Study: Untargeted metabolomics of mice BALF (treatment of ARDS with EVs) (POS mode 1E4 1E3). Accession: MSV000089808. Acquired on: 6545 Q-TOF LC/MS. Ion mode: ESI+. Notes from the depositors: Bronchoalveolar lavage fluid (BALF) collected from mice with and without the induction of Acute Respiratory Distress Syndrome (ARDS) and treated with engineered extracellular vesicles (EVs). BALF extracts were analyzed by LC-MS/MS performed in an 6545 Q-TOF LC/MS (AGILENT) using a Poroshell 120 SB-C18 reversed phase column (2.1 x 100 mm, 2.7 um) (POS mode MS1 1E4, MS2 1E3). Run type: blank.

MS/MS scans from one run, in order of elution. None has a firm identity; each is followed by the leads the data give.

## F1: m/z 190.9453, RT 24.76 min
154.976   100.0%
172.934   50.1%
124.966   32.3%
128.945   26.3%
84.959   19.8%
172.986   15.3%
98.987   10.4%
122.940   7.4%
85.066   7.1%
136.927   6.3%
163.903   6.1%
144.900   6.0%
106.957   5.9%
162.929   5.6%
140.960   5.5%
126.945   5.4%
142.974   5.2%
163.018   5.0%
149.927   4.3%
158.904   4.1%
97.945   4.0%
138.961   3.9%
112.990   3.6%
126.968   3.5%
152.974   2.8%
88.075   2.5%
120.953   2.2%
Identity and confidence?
Reads as inorganic or metal-containing ion. Estimated probability 0.80.

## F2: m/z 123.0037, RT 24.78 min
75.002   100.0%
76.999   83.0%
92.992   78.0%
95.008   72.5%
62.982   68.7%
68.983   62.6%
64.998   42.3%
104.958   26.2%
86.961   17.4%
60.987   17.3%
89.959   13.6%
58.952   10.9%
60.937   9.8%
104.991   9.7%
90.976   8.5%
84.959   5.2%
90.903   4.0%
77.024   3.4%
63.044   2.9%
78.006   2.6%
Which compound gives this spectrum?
Precursor loses CO to 95.008, CH2O to 92.992, CH2O2 to 76.999, C2H4O2 to 62.982. Formula: undetermined. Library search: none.

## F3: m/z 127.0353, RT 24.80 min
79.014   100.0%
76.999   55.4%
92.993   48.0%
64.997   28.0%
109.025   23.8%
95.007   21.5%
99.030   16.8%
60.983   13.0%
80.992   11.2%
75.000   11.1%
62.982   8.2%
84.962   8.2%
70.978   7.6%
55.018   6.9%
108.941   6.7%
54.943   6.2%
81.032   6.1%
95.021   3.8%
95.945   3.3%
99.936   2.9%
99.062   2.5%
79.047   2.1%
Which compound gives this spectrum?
Likely magnesium adduct ion: MgC3H7N2O2+. A better scan would help confirm this. Estimated probability 0.69.

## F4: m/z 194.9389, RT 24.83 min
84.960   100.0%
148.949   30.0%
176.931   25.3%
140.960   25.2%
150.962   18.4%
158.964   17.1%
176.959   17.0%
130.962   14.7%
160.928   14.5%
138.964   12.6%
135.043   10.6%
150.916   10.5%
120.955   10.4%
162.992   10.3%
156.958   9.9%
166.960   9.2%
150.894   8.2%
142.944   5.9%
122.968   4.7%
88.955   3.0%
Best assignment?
Reads as inorganic or metal-containing ion. A better scan would help confirm this. Estimated probability 0.77.

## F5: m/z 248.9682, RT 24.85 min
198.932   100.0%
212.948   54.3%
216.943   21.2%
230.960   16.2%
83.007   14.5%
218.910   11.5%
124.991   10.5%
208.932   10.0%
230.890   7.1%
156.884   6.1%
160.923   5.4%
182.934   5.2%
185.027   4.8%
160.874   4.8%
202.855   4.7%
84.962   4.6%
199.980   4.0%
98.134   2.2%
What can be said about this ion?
Reads as inorganic or metal-containing ion. Estimated probability 0.80.

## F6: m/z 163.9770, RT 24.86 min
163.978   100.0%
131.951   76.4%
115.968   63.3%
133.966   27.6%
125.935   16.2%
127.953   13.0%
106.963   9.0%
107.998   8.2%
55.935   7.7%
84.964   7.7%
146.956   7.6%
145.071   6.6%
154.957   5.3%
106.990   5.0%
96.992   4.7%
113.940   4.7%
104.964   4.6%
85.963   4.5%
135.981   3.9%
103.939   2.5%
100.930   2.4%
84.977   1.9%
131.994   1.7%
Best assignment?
Reads as inorganic or metal-containing ion. Estimated probability 0.80.

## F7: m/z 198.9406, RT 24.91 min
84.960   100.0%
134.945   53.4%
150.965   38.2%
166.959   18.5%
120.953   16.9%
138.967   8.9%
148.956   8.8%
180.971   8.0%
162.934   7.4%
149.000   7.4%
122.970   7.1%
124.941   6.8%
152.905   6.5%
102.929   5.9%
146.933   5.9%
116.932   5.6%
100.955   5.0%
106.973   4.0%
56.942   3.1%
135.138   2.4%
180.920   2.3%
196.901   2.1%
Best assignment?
Reads as inorganic or metal-containing ion. Estimated probability 0.80.

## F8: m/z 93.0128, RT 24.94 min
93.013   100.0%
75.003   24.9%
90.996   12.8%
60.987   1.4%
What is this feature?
Tentative composition CH5N2OS+. A better scan would help confirm this.

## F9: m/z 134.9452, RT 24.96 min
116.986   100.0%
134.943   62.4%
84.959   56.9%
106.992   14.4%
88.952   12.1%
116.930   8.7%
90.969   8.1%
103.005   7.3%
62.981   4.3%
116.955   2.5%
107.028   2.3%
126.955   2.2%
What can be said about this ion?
Reads as inorganic or metal-containing ion. Estimated probability 0.80.

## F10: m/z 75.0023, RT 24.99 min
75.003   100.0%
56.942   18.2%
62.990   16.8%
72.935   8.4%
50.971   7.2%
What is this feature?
Reads as inorganic or metal-containing ion. A better scan would help confirm this. Estimated probability 0.78.
